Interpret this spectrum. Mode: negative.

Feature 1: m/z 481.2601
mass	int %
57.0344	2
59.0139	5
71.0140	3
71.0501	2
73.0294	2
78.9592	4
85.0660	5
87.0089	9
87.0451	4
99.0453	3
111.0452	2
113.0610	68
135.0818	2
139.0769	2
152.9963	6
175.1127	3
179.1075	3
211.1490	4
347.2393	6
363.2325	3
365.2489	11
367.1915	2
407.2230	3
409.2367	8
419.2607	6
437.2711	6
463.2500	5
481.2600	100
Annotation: Best ion formula, uncertain: C29H37O6-. Collision energy 27.5.
Annotated peaks: 481.2600 precursor; 463.2500 C29H35O5- loss of H2O; 437.2711 C28H37O4- loss of CO2; 419.2607 C28H35O3- loss of CH2O3; 407.2230 C26H31O4- loss of C3H6O2; 365.2489 C25H33O2- loss of C4H4O4; 363.2325 C25H31O2- loss of C4H6O4; 347.2393 C25H31O- loss of C4H6O5; 211.1490 C16H19-; 179.1075 C11H15O2-; 113.0610 C6H9O2-; 99.0453 C5H7O2-; 87.0451 C4H7O2-; 87.0089 C3H3O3-; 85.0660 C5H9O-; 71.0140 C3H3O2-; 59.0139 C2H3O2-

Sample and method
Organism listed for the study: Schisandra chinensis
MS platform: Q Exactive
Data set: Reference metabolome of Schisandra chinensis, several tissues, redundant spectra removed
